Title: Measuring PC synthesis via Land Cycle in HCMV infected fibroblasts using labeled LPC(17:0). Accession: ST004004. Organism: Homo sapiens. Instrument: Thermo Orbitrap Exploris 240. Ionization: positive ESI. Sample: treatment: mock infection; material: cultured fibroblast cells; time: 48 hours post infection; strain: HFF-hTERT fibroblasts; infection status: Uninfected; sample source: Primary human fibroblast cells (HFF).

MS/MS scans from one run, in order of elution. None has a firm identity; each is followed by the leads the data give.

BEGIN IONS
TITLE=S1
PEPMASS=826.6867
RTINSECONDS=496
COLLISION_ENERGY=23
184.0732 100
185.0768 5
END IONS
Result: Probably SM 43:3;O2, C48H93N2O6P, as [M+H]+. The selected precursor is its M+1 isotope peak. Confidence 0.77. The spectrum may be mixed.

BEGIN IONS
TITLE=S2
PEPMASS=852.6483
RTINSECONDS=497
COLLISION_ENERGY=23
184.0733 100 C5H15NO4P+
793.5767 6
852.6497 28 C49H91NO8P+ (precursor)
END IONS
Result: Likely formula C49H90NO8P ([M+H]+, ion C49H91NO8P+). Confidence 0.81.

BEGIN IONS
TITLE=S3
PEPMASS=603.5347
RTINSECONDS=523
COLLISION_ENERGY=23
81.0699 2 C6H9+
83.0855 2 C6H11+
95.0855 2 C7H11+
97.1011 2 C7H13+
121.1011 2 C9H13+
135.1167 2 C10H15+
202.0773 2
247.2420 2 C18H31+
265.2526 6 C18H33O+
603.5343 100 C39H71O4+ (precursor)
END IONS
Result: Likely formula C39H72O5 ([M+H-H2O]+, ion C39H71O4+). Confidence 0.89.

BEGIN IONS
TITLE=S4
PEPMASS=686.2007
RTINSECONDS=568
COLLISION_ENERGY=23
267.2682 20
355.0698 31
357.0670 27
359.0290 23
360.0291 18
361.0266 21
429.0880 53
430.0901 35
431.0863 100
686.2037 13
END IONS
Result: No formula scored well. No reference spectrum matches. The spectrum may be mixed.

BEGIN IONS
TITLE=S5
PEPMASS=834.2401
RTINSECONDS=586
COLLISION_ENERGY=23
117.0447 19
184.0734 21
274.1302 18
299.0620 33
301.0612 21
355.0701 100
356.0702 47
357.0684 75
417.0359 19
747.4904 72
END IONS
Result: No formula scored well. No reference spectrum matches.

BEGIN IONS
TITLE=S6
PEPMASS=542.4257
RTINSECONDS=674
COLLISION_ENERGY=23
89.0597 67 C4H9O2+
133.0859 81 C6H13O3+
160.0255 27
177.1117 39 C8H17O4+
189.7822 32
224.2414 32
231.2345 27
371.2270 48 C16H35O9+
418.0294 30
525.3987 100 C27H57O9+ (NH3 lost)
END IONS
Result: [M+NH4]+ of C27H56O9; a weak lead is CCCCCCCCCCCOCCOCCOCCOCCOCCOCCOCCOCCO or something close to it. Confidence 0.50.
Ranked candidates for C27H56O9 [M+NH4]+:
CCCCCCCCCCCOCCOCCOCCOCCOCCOCCOCCOCCO (0.30)
other (0.70)

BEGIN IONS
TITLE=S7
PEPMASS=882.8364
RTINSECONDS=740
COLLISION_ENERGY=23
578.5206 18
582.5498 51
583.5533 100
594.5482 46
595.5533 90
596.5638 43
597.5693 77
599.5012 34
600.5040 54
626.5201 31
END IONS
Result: Ion formula probably C55H110NO6+. The selected precursor is its M+2 isotope peak. Confidence 0.57. The spectrum may be mixed.

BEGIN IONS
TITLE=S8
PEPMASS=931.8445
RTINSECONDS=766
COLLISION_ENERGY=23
102.1279 23 C6H16N+
112.0210 12
225.2744 10
253.1375 10
457.8411 10
590.5234 10
603.5349 18 C39H71O4+
604.5380 71
631.5642 64 C41H75O4+
632.5682 100
END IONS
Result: Ion formula probably C58H111N2O6+. Another ion of the same compound would help confirm this. Confidence 0.65.
